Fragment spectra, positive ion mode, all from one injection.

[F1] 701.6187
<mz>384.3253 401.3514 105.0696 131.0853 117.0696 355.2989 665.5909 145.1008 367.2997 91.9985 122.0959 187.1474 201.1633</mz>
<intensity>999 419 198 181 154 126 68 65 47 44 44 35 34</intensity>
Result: Best ion formula, uncertain: C44H81N2O4+. Class: Fatty Acyls. Confidence 0.67. Retention time: 1003 s.
Assigned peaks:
  401.3514 = C26H45N2O+
  384.3253 = C26H42NO+
  367.2997 = C26H39O+
  355.2989 = C25H39O+
  145.1008 = C11H13+
  131.0853 = C10H11+
  122.0959 = C8H12N+
  117.0696 = C9H9+
  105.0696 = C8H9+
  91.9985 = CH2NO4+
Chance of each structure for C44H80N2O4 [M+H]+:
  CCCCCCC(O)CCCCCCCCCCC(=O)NCc1cccc(CNC(=O)CCCCCCCCCCC(O)CCCCCC)c1 0.47
  not listed 0.53

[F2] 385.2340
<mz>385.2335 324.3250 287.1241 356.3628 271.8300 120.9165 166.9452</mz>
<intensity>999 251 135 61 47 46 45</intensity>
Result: Best ion formula, uncertain: C22H34NaO4+. Retention time: 1001 s.

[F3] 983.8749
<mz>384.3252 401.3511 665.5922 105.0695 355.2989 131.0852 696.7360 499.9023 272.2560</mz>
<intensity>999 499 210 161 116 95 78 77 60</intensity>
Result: By mass alone: 131.0852 C10H11+, 105.0695 C8H9+. Retention time: 997 s.

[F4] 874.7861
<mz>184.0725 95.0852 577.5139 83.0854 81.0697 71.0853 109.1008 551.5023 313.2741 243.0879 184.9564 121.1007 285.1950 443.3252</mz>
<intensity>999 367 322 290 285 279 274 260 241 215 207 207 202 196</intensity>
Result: By mass alone: 121.1007 C9H13+, 109.1008 C8H13+, 95.0852 C7H11+, 83.0854 C6H11+, 81.0697 C6H9+, 71.0853 C5H11+. Retention time: 1005 s.

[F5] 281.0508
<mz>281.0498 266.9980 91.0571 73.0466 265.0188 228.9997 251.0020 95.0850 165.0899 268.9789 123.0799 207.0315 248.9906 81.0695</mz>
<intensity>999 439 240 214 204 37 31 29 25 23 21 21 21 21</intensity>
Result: Likely siloxane background ion. Confidence 0.95. Retention time: 998 s.

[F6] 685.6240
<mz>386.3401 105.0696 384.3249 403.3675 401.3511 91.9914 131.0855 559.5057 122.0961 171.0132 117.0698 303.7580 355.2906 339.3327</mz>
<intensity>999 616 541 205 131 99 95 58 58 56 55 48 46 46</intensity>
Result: Best ion formula, uncertain: C44H81N2O3+. Confidence 0.67. Retention time: 998 s.
Assigned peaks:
  559.5057 = C37H67O3+
  403.3675 = C26H47N2O+
  401.3511 = C26H45N2O+
  386.3401 = C26H44NO+
  384.3249 = C26H42NO+
  131.0855 = C10H11+
  122.0961 = C8H12N+
  117.0698 = C9H9+
  105.0696 = C8H9+
Chance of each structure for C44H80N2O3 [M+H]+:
  CCCCCCCCCCCCCCCCCC(=O)NCc1cccc(CNC(=O)CCCCCCCCCCC(O)CCCCCC)c1 0.15
  CCCCCCCCCCCCCCCCCC(=O)NCc1ccc(CNC(=O)CCCCCCCCCCC(O)CCCCCC)cc1 (in silico) 0.04
  not listed 0.81

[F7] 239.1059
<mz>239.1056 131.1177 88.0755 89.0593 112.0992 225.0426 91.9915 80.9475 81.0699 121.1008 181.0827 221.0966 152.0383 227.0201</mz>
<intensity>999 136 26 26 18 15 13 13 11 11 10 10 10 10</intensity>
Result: Tentatively 4-(2-Hydroxyethyl)-1-piperazineethanesulfonic acid, O=S(=O)(O)CCN1CCN(CCO)CC1 (C8H18N2O4S, [M+H]+). The call may need more than this one scan. Confidence 0.69. Retention time: 995 s.
Assigned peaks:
  239.1056 = C8H19N2O4S+ (precursor)
  131.1177 = C6H15N2O+
  89.0593 = C4H9O2+
  88.0755 = C4H10NO+
  81.0699 = C6H9+
Chance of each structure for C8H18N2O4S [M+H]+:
  4-(2-Hydroxyethyl)-1-piperazineethanesulfonic acid, O=S(=O)(O)CCN1CCN(CCO)CC1 0.69
  not listed 0.31

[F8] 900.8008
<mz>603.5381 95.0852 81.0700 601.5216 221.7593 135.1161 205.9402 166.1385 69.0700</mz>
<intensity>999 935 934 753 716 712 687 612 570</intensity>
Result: Composition C57H106NO6+; not identified further. Retention time: 1002 s.

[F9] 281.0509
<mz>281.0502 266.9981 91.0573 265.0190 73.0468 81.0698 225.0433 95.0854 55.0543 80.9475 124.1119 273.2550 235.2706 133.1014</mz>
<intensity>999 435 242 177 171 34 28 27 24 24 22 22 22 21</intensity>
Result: Likely siloxane background ion. Confidence 0.95. Retention time: 1004 s.

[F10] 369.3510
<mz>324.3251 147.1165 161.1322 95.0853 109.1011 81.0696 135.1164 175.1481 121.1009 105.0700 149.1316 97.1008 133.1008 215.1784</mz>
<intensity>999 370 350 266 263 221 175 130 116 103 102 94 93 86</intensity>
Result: Composition C27H45+; not identified further. Class: Steroids and steroid derivatives. Confidence 1.00. Retention time: 1000 s.
Assigned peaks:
  215.1784 = C16H23+
  175.1481 = C13H19+
  161.1322 = C12H17+
  149.1316 = C11H17+
  147.1165 = C11H15+
  135.1164 = C10H15+
  133.1008 = C10H13+
  121.1009 = C9H13+
  109.1011 = C8H13+
  105.0700 = C8H9+
  97.1008 = C7H13+
  95.0853 = C7H11+
  81.0696 = C6H9+
Chance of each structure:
  Cholesterol, CC(C)CCCC(C)C1CCC2C3CC=C4CC(O)CCC4(C)C3CCC12C as [M+H-H2O]+ 0.29
  5-beta-cholestan-3-beta,6-beta-diol, CC(C)CCCC(C)C1CCC2C3CC(O)C4CC(O)CCC4(C)C3CCC12C as [M+H-2H2O]+ 0.10
  CC(C)CCCC(C)C1CCC2C3CCC4CC(O)CC(O)C4(C)C3CCC12C as [M+H-2H2O]+ 0.05
  5beta-cholestane-3alpha,7alpha-diol, CC(C)CCCC(C)C1CCC2C3C(O)CC4CC(O)CCC4(C)C3CCC12C as [M+H-2H2O]+ 0.04
  5alpha-Hydroxycholesterol, CC(C)CCCC(C)C1CCC2C3CCC4(O)CC(O)CCC4(C)C3CCC12C as [M+H-2H2O]+ 0.03
  not listed 0.49

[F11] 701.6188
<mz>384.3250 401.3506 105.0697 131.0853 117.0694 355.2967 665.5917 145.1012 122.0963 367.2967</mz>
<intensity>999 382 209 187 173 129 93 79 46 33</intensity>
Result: Best ion formula, uncertain: C44H81N2O4+. Class: Fatty Acyls. Confidence 0.67. Retention time: 997 s.
Assigned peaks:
  401.3506 = C26H45N2O+
  384.3250 = C26H42NO+
  145.1012 = C11H13+
  131.0853 = C10H11+
  122.0963 = C8H12N+
  117.0694 = C9H9+
  105.0697 = C8H9+
Chance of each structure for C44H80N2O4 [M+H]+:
  CCCCCCC(O)CCCCCCCCCCC(=O)NCc1cccc(CNC(=O)CCCCCCCCCCC(O)CCCCCC)c1 0.47
  not listed 0.53

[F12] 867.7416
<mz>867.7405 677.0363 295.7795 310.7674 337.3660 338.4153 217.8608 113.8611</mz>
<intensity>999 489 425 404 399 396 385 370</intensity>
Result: Composition C54H100NaO6+; not identified further. Another ion of the same compound would help confirm this. Some main peaks are unassigned, so the spectrum may be mixed. Retention time: 1011 s.

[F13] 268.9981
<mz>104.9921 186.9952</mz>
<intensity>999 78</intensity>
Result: Reads as salt cluster ion (C6H9O6Na4+). Confidence 0.97. Retention time: 999 s.

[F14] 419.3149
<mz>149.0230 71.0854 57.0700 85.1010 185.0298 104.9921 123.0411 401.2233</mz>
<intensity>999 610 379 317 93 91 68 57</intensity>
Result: C26H43O4+; most likely C26H42O4 as [M+H]+. No structure assigned. Class: Benzene and substituted derivatives. Confidence 0.97. Retention time: 994 s.
Assigned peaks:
  149.0230 = C8H5O3+
  85.1010 = C6H13+
  71.0854 = C5H11+
  57.0700 = C4H9+
Chance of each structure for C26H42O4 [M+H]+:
  Diisononyl phthalate, CC(C)CCCCCCOC(=O)c1ccccc1C(=O)OCCCCCCC(C)C 0.30
  Bis(3,5,5-trimethylhexyl) phthalate, CC(CCOC(=O)c1ccccc1C(=O)OCCC(C)CC(C)(C)C)CC(C)(C)C 0.05
  bis(2,4-dimethylheptyl) benzene-1,2-dicarboxylate, CCCC(C)CC(C)COC(=O)c1ccccc1C(=O)OCC(C)CC(C)CCC 0.03
  not listed 0.62

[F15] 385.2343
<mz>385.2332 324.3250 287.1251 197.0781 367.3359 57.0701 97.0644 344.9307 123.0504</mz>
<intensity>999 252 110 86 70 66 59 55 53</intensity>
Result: Best ion formula, uncertain: C22H34NaO4+. Retention time: 1008 s.

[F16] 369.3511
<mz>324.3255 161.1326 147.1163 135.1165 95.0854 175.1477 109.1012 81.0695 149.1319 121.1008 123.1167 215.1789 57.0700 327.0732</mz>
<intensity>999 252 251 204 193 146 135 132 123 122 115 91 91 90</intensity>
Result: Best ion formula, uncertain: C27H45+. Class: Steroids and steroid derivatives. Confidence 0.90. Retention time: 994 s.
Assigned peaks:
  215.1789 = C16H23+
  175.1477 = C13H19+
  161.1326 = C12H17+
  149.1319 = C11H17+
  147.1163 = C11H15+
  135.1165 = C10H15+
  123.1167 = C9H15+
  121.1008 = C9H13+
  109.1012 = C8H13+
  95.0854 = C7H11+
  81.0695 = C6H9+
  57.0700 = C4H9+
Chance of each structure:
  5-beta-cholestan-3-beta,6-beta-diol, CC(C)CCCC(C)C1CCC2C3CC(O)C4CC(O)CCC4(C)C3CCC12C as [M+H-2H2O]+ 0.09
  Cholesterol, CC(C)CCCC(C)C1CCC2C3CC=C4CC(O)CCC4(C)C3CCC12C as [M+H-H2O]+ 0.05
  5beta-cholestane-3alpha,7alpha-diol, CC(C)CCCC(C)C1CCC2C3C(O)CC4CC(O)CCC4(C)C3CCC12C as [M+H-2H2O]+ 0.04
  not listed 0.82

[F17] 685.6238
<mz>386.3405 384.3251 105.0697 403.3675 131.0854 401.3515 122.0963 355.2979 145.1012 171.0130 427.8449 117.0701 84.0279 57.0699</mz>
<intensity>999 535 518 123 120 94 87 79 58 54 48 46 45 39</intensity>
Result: Best ion formula, uncertain: C44H81N2O3+. Confidence 0.67. Retention time: 1004 s.
Assigned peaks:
  403.3675 = C26H47N2O+
  401.3515 = C26H45N2O+
  386.3405 = C26H44NO+
  384.3251 = C26H42NO+
  355.2979 = C25H39O+
  145.1012 = C11H13+
  131.0854 = C10H11+
  122.0963 = C8H12N+
  117.0701 = C9H9+
  105.0697 = C8H9+
Chance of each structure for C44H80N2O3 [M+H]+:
  CCCCCCCCCCCCCCCCCC(=O)NCc1cccc(CNC(=O)CCCCCCCCCCC(O)CCCCCC)c1 0.15
  CCCCCCCCCCCCCCCCCC(=O)NCc1ccc(CNC(=O)CCCCCCCCCCC(O)CCCCCC)cc1 (in silico) 0.04
  not listed 0.81

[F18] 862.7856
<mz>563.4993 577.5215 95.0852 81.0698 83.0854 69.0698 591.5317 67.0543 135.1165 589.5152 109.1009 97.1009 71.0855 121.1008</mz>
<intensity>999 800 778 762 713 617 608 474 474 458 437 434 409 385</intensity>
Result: Composition C54H104NO6+; not identified further. Class: Glycerolipids. Confidence 1.00. Retention time: 1005 s.
Assigned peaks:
  591.5317 = C38H71O4+
  589.5152 = C38H69O4+
  135.1165 = C10H15+
  121.1008 = C9H13+
  109.1009 = C8H13+
  97.1009 = C7H13+
  95.0852 = C7H11+
  83.0854 = C6H11+
  81.0698 = C6H9+
  71.0855 = C5H11+
  69.0698 = C5H9+
  67.0543 = C5H7+

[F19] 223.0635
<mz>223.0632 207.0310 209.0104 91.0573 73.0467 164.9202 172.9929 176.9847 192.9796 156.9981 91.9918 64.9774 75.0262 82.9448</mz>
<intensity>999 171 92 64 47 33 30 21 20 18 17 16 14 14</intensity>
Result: Likely siloxane background ion. Confidence 0.95. Retention time: 997 s.

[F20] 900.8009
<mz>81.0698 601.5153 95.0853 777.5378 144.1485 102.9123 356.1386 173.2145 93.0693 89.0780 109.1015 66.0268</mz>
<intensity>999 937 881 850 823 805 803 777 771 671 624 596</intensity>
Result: Best ion formula, uncertain: C57H106NO6+. Retention time: 995 s.

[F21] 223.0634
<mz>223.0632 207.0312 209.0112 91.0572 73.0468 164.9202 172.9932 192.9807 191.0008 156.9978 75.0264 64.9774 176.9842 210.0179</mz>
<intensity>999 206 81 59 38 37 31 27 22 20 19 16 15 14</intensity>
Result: Likely siloxane background ion. Confidence 0.95. Retention time: 1003 s.

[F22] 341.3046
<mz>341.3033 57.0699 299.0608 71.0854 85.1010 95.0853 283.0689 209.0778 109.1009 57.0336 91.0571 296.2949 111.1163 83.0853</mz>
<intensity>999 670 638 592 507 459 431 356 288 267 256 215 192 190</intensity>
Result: A weak lead: MG 18:0, C21H42O4, [M+H-H2O]+. Confidence 0.55. Retention time: 1011 s.
Assigned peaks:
  341.3033 = C21H41O3+ (precursor)
  111.1163 = C8H15+
  109.1009 = C8H13+
  95.0853 = C7H11+
  85.1010 = C6H13+
  83.0853 = C6H11+
  71.0854 = C5H11+
  57.0699 = C4H9+
  57.0336 = C3H5O+

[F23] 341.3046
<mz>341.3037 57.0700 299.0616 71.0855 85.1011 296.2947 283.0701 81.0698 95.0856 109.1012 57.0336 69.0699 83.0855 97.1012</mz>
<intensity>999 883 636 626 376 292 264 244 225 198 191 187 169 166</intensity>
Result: A weak lead: MG 18:0, C21H42O4, [M+H-H2O]+. Confidence 0.56. Retention time: 996 s.
Assigned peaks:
  341.3037 = C21H41O3+ (precursor)
  109.1012 = C8H13+
  97.1012 = C7H13+
  95.0856 = C7H11+
  85.1011 = C6H13+
  83.0855 = C6H11+
  81.0698 = C6H9+
  71.0855 = C5H11+
  69.0699 = C5H9+
  57.0700 = C4H9+
  57.0336 = C3H5O+

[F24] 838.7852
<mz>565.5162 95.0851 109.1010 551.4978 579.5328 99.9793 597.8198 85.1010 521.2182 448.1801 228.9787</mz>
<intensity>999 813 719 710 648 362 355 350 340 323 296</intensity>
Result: Best ion formula, uncertain: C52H104NO6+. Retention time: 997 s.
Assigned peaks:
  579.5328 = C37H71O4+
  565.5162 = C36H69O4+
  109.1010 = C8H13+
  99.9793 = C3O4+•
  95.0851 = C7H11+
  85.1010 = C6H13+

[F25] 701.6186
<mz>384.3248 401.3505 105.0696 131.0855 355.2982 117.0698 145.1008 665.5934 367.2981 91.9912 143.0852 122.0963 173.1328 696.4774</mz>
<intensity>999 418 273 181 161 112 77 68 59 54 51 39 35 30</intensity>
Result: Best ion formula, uncertain: C44H81N2O4+. Class: Fatty Acyls. Confidence 0.67. Retention time: 1010 s.
Assigned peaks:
  401.3505 = C26H45N2O+
  384.3248 = C26H42NO+
  367.2981 = C26H39O+
  355.2982 = C25H39O+
  145.1008 = C11H13+
  143.0852 = C11H11+
  131.0855 = C10H11+
  117.0698 = C9H9+
  105.0696 = C8H9+
Chance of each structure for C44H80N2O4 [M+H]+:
  CCCCCCC(O)CCCCCCCCCCC(=O)NCc1cccc(CNC(=O)CCCCCCCCCCC(O)CCCCCC)c1 0.47
  not listed 0.53

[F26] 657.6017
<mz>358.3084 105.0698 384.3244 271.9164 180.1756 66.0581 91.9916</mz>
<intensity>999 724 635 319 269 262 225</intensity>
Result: By mass alone: 105.0698 C8H9+. Candidate ion formulas, none certain: C40H81O6+ 0.35. Retention time: 993 s.

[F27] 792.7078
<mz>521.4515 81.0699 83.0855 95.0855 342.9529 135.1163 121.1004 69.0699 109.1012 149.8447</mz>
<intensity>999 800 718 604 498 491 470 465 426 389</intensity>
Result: Best ion formula, uncertain: C49H94NO6+. Class: Glycerolipids. Confidence 0.80. Retention time: 1002 s.
Assigned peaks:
  135.1163 = C10H15+
  121.1004 = C9H13+
  109.1012 = C8H13+
  95.0855 = C7H11+
  83.0855 = C6H11+
  81.0699 = C6H9+
  69.0699 = C5H9+

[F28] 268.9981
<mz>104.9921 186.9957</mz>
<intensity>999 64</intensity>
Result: Reads as salt cluster ion (C6H9O6Na4+). Confidence 0.97. Retention time: 1006 s.

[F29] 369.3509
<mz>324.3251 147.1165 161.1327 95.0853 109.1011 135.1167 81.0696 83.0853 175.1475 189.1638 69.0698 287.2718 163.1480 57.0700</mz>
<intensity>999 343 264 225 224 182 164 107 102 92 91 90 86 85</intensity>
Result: Composition C27H45+; not identified further. Class: Steroids and steroid derivatives. Confidence 1.00. Retention time: 1007 s.
Assigned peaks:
  287.2718 = C21H35+
  189.1638 = C14H21+
  175.1475 = C13H19+
  163.1480 = C12H19+
  161.1327 = C12H17+
  147.1165 = C11H15+
  135.1167 = C10H15+
  109.1011 = C8H13+
  95.0853 = C7H11+
  83.0853 = C6H11+
  81.0696 = C6H9+
  69.0698 = C5H9+
  57.0700 = C4H9+
Chance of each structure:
  Cholesterol, CC(C)CCCC(C)C1CCC2C3CC=C4CC(O)CCC4(C)C3CCC12C as [M+H-H2O]+ 0.29
  5-beta-cholestan-3-beta,6-beta-diol, CC(C)CCCC(C)C1CCC2C3CC(O)C4CC(O)CCC4(C)C3CCC12C as [M+H-2H2O]+ 0.10
  CC(C)CCCC(C)C1CCC2C3CCC4CC(O)CC(O)C4(C)C3CCC12C as [M+H-2H2O]+ 0.05
  5beta-cholestane-3alpha,7alpha-diol, CC(C)CCCC(C)C1CCC2C3C(O)CC4CC(O)CCC4(C)C3CCC12C as [M+H-2H2O]+ 0.04
  5alpha-Hydroxycholesterol, CC(C)CCCC(C)C1CCC2C3CCC4(O)CC(O)CCC4(C)C3CCC12C as [M+H-2H2O]+ 0.03
  not listed 0.49

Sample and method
Source: Homo sapiens
Instrument: Thermo Q Exactive Orbitrap
Run details: method: reversed phase C18, positive mode; strain: A549; time: 24 hours; genotype: wild type; material: lung cancer cells; chromatography: Reversed phase; Phenomenex Kinetex C18 (150 x 2.1mm,2.6um)
Data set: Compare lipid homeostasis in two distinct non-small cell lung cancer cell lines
